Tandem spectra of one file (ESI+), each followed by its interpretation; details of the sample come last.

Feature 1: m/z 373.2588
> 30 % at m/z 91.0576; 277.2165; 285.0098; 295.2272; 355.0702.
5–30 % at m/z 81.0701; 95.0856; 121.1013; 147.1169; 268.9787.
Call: C20H37O6+; most likely C20H36O6 as [M+H]+. No structure assigned. This scan alone may not settle the call. Observed at 585 s.
Peak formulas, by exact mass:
- 81.0701 C6H9+
- 95.0856 C7H11+
- 121.1013 C9H13+
- 147.1169 C11H15+
- 277.2165 C18H29O2+ (C2H8O4 lost)
- 295.2272 C18H31O3+ (C2H6O3 lost)

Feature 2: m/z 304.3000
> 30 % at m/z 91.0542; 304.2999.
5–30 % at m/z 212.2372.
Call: Benzododecinium, CCCCCCCCCCCC[N+](C)(C)Cc1ccccc1 or a close isomer (C21H38N, [M]+). Observed at 590 s.
Possible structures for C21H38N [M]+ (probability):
- 0.97 Benzododecinium, CCCCCCCCCCCC[N+](C)(C)Cc1ccccc1
- 0.03 none of these
Peak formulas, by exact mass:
- 91.0542 C7H7+
- 212.2372 C14H30N+ (C7H8 lost)
- 304.2999 precursor

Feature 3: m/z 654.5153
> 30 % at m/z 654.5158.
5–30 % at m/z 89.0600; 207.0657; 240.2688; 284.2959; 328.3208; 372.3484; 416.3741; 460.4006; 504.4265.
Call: Best ion formula, uncertain: C34H72NO10+. Another ion of the same compound would help confirm this. Observed at 578 s.
Peak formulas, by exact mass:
- 207.0657 C11H11O4+
- 240.2688 C16H34N+
- 284.2959 C18H38NO+
- 328.3208 C20H42NO2+
- 372.3484 C22H46NO3+
- 416.3741 C24H50NO4+
- 460.4006 C26H54NO5+
- 504.4265 C28H58NO6+
- 654.5158 precursor

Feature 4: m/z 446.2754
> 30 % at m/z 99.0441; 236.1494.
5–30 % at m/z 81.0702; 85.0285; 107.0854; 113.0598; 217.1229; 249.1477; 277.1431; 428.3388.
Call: Composition C22H40NO8+; not identified further. This scan alone may not settle the call. Observed at 600 s.
Peak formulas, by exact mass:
- 81.0702 C6H9+
- 85.0285 C4H5O2+
- 99.0441 C5H7O2+
- 107.0854 C8H11+
- 113.0598 C6H9O2+
- 217.1229 C14H17O2+
- 236.1494 C10H22NO5+

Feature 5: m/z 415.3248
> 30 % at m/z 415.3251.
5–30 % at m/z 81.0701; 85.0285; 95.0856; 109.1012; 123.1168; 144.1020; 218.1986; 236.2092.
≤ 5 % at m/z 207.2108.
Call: Fragments with one fitting formula: 144.1020 C7H14NO2+, 123.1168 C9H15+, 109.1012 C8H13+, 95.0856 C7H11+, 85.0285 C4H5O2+, 81.0701 C6H9+. Observed at 567 s.

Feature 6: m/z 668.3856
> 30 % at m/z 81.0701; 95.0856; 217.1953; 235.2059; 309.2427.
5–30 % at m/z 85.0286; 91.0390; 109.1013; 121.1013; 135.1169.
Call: Best ion formula, uncertain: C31H58NO14+. Observed at 574 s.
Peak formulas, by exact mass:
- 81.0701 C6H9+
- 85.0286 C4H5O2+
- 91.0390 C3H7O3+
- 95.0856 C7H11+
- 109.1013 C8H13+
- 121.1013 C9H13+
- 135.1169 C10H15+
- 217.1953 C16H25+
- 235.2059 C16H27O+
- 309.2427 C19H33O3+

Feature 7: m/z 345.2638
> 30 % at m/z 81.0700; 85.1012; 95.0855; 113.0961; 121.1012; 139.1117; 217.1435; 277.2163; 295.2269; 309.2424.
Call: Tentatively the lipid FA 18:1;O3 methyl ester (C19H36O5, [M+H]+). Observed at 580 s.
Peak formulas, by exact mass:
- 81.0700 C6H9+
- 85.1012 C6H13+
- 95.0855 C7H11+
- 113.0961 C7H13O+
- 121.1012 C9H13+
- 139.1117 C9H15O+
- 217.1435 C11H21O4+
- 277.2163 C18H29O2+ (CH8O3 lost)
- 295.2269 C18H31O3+ (CH6O2 lost)
- 309.2424 C19H33O3+ (2 H2O lost)

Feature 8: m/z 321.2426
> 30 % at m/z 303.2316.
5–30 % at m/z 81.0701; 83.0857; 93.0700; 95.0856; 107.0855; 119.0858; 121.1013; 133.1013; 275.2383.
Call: Tentatively 12,15-Epoxy-13,14-dimethyloctadeca-12,14,16-trienoic acid, CC=Cc1oc(CCCCCCCCCCC(=O)O)c(C)c1C or a related isomer (C20H32O3, [M+H]+). Observed at 583 s.
Possible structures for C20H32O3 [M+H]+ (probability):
- 0.54 12,15-Epoxy-13,14-dimethyloctadeca-12,14,16-trienoic acid, CC=Cc1oc(CCCCCCCCCCC(=O)O)c(C)c1C
- 0.06 6-Oxocativic acid, CC1=CC(=O)C2C(C)(C)CCCC2(C)C1CCC(C)CC(=O)O
- 0.40 none of these
Peak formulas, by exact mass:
- 81.0701 C6H9+
- 83.0857 C6H11+
- 93.0700 C7H9+
- 95.0856 C7H11+
- 107.0855 C8H11+
- 119.0858 C9H11+
- 121.1013 C9H13+
- 133.1013 C10H13+
- 303.2316 C20H31O2+ (H2O lost)

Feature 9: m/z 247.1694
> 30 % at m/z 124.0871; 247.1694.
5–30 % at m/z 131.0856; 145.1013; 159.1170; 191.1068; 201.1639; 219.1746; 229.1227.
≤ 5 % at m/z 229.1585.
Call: Composition C16H23O2+; not identified further. This scan alone may not settle the call. Observed at 559 s.

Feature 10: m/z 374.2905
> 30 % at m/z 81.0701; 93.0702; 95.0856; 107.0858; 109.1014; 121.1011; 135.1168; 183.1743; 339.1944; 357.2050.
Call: Best ion formula, uncertain: C20H40NO5+. Observed at 596 s.
Peak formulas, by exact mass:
- 81.0701 C6H9+
- 93.0702 C7H9+
- 95.0856 C7H11+
- 107.0858 C8H11+
- 109.1014 C8H13+
- 121.1011 C9H13+
- 135.1168 C10H15+
- 183.1743 C12H23O+

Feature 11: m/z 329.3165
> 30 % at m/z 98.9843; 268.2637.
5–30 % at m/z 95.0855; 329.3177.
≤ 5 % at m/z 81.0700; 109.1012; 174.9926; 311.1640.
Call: Tentatively N,N-dimethyl-3-(tetradecanoylamino)propan-1-amine oxide, CCCCCCCCCCCCCC(=O)NCCC[N+](C)(C)[O-] or a related isomer (C19H40N2O2, [M+H]+). Observed at 573 s.
Possible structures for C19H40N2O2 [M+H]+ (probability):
- 0.69 N,N-dimethyl-3-(tetradecanoylamino)propan-1-amine oxide, CCCCCCCCCCCCCC(=O)NCCC[N+](C)(C)[O-]
- 0.31 none of these
Peak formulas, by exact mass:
- 81.0700 C6H9+
- 95.0855 C7H11+
- 109.1012 C8H13+
- 268.2637 C17H34NO+ (C2H7NO lost)
- 329.3177 precursor

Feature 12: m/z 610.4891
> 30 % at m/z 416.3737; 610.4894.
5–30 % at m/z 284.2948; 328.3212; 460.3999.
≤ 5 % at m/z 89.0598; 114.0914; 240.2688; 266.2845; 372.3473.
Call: Best ion formula, uncertain: C32H68NO9+. Observed at 577 s.
Possible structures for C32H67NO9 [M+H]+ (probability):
- 0.14 CCCCCCCCCCCCCCN(CCOCCOCCOCCO)CCOCCOCCOCCOCCO (in silico)
- 0.86 none of these
Peak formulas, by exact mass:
- 114.0914 C6H12NO+
- 240.2688 C16H34N+
- 266.2845 C18H36N+
- 284.2948 C18H38NO+
- 328.3212 C20H42NO2+
- 372.3473 C22H46NO3+
- 416.3737 C24H50NO4+
- 460.3999 C26H54NO5+
- 610.4894 precursor

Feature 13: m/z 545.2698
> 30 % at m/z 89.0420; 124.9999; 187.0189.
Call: Candidate ion formulas, none certain: C27H46O7PS+ 0.10. Observed at 588 s.

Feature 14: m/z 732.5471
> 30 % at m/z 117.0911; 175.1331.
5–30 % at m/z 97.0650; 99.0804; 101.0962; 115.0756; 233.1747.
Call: [M+NH4]+ of C36H74O13; best candidate, uncertain: PPG (12), CC(O)COC(C)COC(C)COC(C)COC(C)COC(C)COC(C)COC(C)COC(C)COC(C)COC(C)COC(C)CO. Class: Organooxygen compounds. Observed at 598 s.
Possible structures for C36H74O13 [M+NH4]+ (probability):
- 0.68 PPG (12), CC(O)COC(C)COC(C)COC(C)COC(C)COC(C)COC(C)COC(C)COC(C)COC(C)COC(C)COC(C)CO
- 0.05 OCCCOCCCOCCCOCCCOCCCOCCCOCCCOCCCOCCCOCCCOCCCOCCCO
- 0.27 none of these
Peak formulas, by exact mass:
- 97.0650 C6H9O+
- 99.0804 C6H11O+
- 101.0962 C6H13O+
- 115.0756 C6H11O2+
- 117.0911 C6H13O2+
- 175.1331 C9H19O3+
- 233.1747 C12H25O4+

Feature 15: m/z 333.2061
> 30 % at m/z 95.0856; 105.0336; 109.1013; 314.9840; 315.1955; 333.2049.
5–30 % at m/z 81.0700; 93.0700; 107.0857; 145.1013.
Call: C20H29O4+; most likely C20H28O4 as [M+H]+. No structure assigned. Observed at 573 s.
Peak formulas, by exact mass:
- 81.0700 C6H9+
- 93.0700 C7H9+
- 95.0856 C7H11+
- 105.0336 C7H5O+
- 107.0857 C8H11+
- 109.1013 C8H13+
- 145.1013 C11H13+
- 315.1955 C20H27O3+ (H2O lost)
- 333.2049 precursor

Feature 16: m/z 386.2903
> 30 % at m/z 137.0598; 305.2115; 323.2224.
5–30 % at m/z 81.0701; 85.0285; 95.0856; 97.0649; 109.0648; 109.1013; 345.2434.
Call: C21H40NO5+; most likely C21H36O5 as [M+NH4]+. No structure assigned. Observed at 591 s.
Peak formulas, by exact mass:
- 81.0701 C6H9+
- 85.0285 C4H5O2+
- 95.0856 C7H11+
- 97.0649 C6H9O+
- 109.0648 C7H9O+
- 109.1013 C8H13+
- 137.0598 C8H9O2+
- 305.2115 C19H29O3+ (C2H11NO2 lost)
- 323.2224 C19H31O4+ (C2H9NO lost)

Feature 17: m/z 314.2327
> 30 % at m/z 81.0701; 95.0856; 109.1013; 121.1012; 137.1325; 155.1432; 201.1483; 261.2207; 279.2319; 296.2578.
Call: C17H32NO4+; most likely C17H28O4 as [M+NH4]+. No structure assigned. Observed at 595 s.
Peak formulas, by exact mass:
- 81.0701 C6H9+
- 95.0856 C7H11+
- 109.1013 C8H13+
- 121.1012 C9H13+
- 137.1325 C10H17+
- 155.1432 C10H19O+
- 201.1483 C11H21O3+

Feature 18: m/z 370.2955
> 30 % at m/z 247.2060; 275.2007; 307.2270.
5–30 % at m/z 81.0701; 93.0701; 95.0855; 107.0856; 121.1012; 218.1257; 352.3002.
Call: C21H40NO4+; most likely C21H36O4 as [M+NH4]+. No structure assigned. Observed at 597 s.
Peak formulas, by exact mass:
- 81.0701 C6H9+
- 93.0701 C7H9+
- 95.0855 C7H11+
- 107.0856 C8H11+
- 121.1012 C9H13+
- 275.2007 C18H27O2+ (C3H13NO2 lost)
- 307.2270 C19H31O3+ (C2H9NO lost)

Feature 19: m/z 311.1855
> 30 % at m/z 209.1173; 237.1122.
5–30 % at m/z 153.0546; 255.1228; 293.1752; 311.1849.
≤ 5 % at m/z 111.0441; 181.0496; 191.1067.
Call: C17H27O5+; most likely C17H26O5 as [M+H]+. No structure assigned. Observed at 563 s.
Peak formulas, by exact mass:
- 111.0441 C6H7O2+
- 153.0546 C8H9O3+
- 181.0496 C9H9O4+
- 191.1067 C12H15O2+
- 209.1173 C12H17O3+
- 237.1122 C13H17O4+ (C4H10O lost)
- 255.1228 C13H19O5+ (C4H8 lost)
- 293.1752 C17H25O4+ (H2O lost)
- 311.1849 precursor

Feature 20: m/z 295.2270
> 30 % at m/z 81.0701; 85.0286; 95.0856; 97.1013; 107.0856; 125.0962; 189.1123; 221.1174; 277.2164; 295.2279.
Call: Composition C18H31O3+; not identified further. This scan alone may not settle the call. Observed at 582 s.
Peak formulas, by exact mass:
- 81.0701 C6H9+
- 85.0286 C4H5O2+
- 95.0856 C7H11+
- 97.1013 C7H13+
- 107.0856 C8H11+
- 125.0962 C8H13O+
- 277.2164 C18H29O2+ (H2O lost)
- 295.2279 precursor

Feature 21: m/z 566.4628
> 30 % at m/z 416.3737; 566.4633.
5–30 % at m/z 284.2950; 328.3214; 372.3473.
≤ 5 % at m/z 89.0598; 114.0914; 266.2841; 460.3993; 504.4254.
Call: Best ion formula, uncertain: C30H64NO8+. Observed at 577 s.
Possible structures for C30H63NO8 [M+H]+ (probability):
- 0.22 CCCCCCCCCCCCCCN(CCOCCOCCOCCO)CCOCCOCCOCCO (in silico)
- 0.78 none of these
Peak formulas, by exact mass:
- 114.0914 C6H12NO+
- 266.2841 C18H36N+
- 284.2950 C18H38NO+
- 328.3214 C20H42NO2+
- 372.3473 C22H46NO3+
- 416.3737 C24H50NO4+
- 460.3993 C26H54NO5+
- 504.4254 C28H58NO6+ (C2H6O2 lost)
- 566.4633 precursor

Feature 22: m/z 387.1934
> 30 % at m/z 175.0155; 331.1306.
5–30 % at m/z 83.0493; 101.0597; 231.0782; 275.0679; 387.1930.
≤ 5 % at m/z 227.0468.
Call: Candidate ion formulas, none certain: C19H32O6P+ 0.58; C24H28NaO3+ 0.08. Under C19H32O6P+: assigned ions: 331.1306 C15H24O6P+, 275.0679 C11H16O6P+, 231.0782 C10H16O4P+, 227.0468 C10H12O4P+, 175.0155 C6H8O4P+, 101.0597 C5H9O2+, 83.0493 C5H7O+. Losses from the precursor: C4H8 to 331.1306. Observed at 578 s.

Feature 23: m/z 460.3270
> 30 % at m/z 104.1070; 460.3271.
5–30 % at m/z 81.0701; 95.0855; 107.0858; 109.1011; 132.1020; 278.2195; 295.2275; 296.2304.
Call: Best ion formula, uncertain: C24H46NO7+. Observed at 567 s.
Peak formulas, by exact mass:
- 81.0701 C6H9+
- 95.0855 C7H11+
- 104.1070 C5H14NO+
- 107.0858 C8H11+
- 109.1011 C8H13+
- 132.1020 C6H14NO2+
- 295.2275 C18H31O3+
- 460.3271 precursor

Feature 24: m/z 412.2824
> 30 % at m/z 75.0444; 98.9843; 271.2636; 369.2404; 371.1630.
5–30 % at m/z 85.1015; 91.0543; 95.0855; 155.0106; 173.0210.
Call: Tentatively the lipid LPE O-14:0 (C19H42NO6P, [M+H]+). Observed at 593 s.
Peak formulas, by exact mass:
- 75.0444 C3H7O2+
- 85.1015 C6H13+
- 91.0543 C7H7+
- 95.0855 C7H11+
- 98.9843 H4O4P+
- 155.0106 C3H8O5P+
- 173.0210 C3H10O6P+
- 271.2636 C17H35O2+
- 369.2404 C17H38O6P+ (C2H5N lost)

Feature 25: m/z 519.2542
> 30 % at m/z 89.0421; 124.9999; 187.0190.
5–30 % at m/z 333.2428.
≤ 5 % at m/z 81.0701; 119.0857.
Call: Best ion formula, uncertain: C25H44O7PS+. Observed at 571 s.
Peak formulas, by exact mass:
- 81.0701 C6H9+
- 89.0421 C4H9S+
- 119.0857 C9H11+
- 124.9999 C2H6O4P+
- 187.0190 C4H12O4PS+
- 333.2428 C21H33O3+

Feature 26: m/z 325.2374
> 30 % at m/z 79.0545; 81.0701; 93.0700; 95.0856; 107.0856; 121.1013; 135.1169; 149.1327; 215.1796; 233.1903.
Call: Probably MG 16:3, C19H32O4, as [M+H]+. Observed at 577 s.
Peak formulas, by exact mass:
- 79.0545 C6H7+
- 81.0701 C6H9+
- 93.0700 C7H9+
- 95.0856 C7H11+
- 107.0856 C8H11+
- 121.1013 C9H13+
- 135.1169 C10H15+
- 149.1327 C11H17+
- 215.1796 C16H23+
- 233.1903 C16H25O+ (C3H8O3 lost)

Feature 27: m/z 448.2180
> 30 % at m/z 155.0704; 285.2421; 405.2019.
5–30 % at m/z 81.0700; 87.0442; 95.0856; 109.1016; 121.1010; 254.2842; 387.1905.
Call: Tentatively CC1CC(=O)OC(C)CC(=O)OC(C)CC(=O)OC(C)CC(=O)OC(C)CC(=O)O1 or a related isomer (C20H30O10, [M+NH4]+). This scan alone may not settle the call. Observed at 584 s.
Possible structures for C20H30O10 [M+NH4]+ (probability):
- 0.37 CC1CC(=O)OC(C)CC(=O)OC(C)CC(=O)OC(C)CC(=O)OC(C)CC(=O)O1
- 0.63 none of these
Peak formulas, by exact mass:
- 81.0700 C6H9+
- 87.0442 C4H7O2+
- 95.0856 C7H11+
- 109.1016 C8H13+
- 121.1010 C9H13+
- 155.0704 C8H11O3+
- 285.2421 C17H33O3+

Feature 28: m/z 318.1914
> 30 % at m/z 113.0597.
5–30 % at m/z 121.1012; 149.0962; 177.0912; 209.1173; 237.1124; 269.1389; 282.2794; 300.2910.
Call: Composition C15H28NO6+; not identified further. This scan alone may not settle the call. Observed at 571 s.
Peak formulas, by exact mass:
- 113.0597 C6H9O2+
- 121.1012 C9H13+
- 149.0962 C10H13O+
- 209.1173 C12H17O3+
- 237.1124 C13H17O4+ (C2H11NO2 lost)
- 269.1389 C14H21O5+ (CH7NO lost)

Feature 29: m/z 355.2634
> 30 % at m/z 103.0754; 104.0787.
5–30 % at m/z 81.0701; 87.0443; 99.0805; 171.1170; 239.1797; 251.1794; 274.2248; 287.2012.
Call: C24H35O2+; most likely C24H34O2 as [M+H]+. No structure assigned. Observed at 596 s.
Peak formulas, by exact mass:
- 81.0701 C6H9+
- 87.0443 C4H7O2+
- 99.0805 C6H11O+
- 103.0754 C5H11O2+
- 171.1170 C13H15+
- 239.1797 C18H23+
- 251.1794 C19H23+
- 287.2012 C19H27O2+ (C5H8 lost)

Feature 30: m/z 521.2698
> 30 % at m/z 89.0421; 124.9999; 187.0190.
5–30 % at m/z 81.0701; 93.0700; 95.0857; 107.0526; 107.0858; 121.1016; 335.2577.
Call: Candidate ion formulas, none certain: C25H46O7PS+ 0.08. Fragments with one fitting formula: 121.1016 C9H13+, 107.0858 C8H11+, 95.0857 C7H11+, 93.0700 C7H9+, 81.0701 C6H9+. Observed at 592 s.

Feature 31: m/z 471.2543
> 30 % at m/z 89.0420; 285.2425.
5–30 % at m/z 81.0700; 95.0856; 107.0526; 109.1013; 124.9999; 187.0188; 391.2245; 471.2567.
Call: Best ion formula, uncertain: C21H44O7PS+. Observed at 588 s.
Peak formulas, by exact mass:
- 81.0700 C6H9+
- 89.0420 C4H9S+
- 95.0856 C7H11+
- 107.0526 C4H11OS+
- 109.1013 C8H13+
- 124.9999 C2H6O4P+
- 285.2425 C17H33O3+
- 391.2245 C19H36O6P+ (C2H8OS lost)
- 471.2567 precursor

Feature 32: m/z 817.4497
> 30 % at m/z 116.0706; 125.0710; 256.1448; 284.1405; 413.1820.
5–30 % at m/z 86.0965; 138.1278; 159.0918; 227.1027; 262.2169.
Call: Fragments with one fitting formula: 159.0918 C10H11N2+, 138.1278 C9H16N+, 125.0710 C6H9N2O+, 116.0706 C5H10NO2+, 86.0965 C5H12N+. Often a marker: 159.0918 (tryptophan immonium), 86.0965 (leucine or isoleucine immonium); isomers are possible. Observed at 570 s.

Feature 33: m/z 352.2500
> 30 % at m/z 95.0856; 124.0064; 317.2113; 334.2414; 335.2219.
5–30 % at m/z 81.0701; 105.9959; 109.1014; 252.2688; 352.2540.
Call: Fragments with one fitting formula: 109.1014 C8H13+, 95.0856 C7H11+, 81.0701 C6H9+. Observed at 595 s.

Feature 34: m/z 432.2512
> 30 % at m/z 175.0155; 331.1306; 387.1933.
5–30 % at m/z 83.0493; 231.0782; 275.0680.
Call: Candidate ion formulas, none certain: C21H39NO6P+ 0.59. Under C21H39NO6P+: fragment formulas: 387.1933 C19H32O6P+, 331.1306 C15H24O6P+, 275.0680 C11H16O6P+, 231.0782 C10H16O4P+, 175.0155 C6H8O4P+, 83.0493 C5H7O+. Losses from the precursor: C2H7N to 387.1933. Observed at 579 s.

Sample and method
Source given for the study: environmental samples
Acquired on: Q Exactive
Study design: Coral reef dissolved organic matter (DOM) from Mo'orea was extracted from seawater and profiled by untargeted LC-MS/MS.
Material: seawater DOM (PPL extract)
Method: Q Exactive LC-MS/MS, PPL extract
Setting: coral reef, Mo'orea
Dataset: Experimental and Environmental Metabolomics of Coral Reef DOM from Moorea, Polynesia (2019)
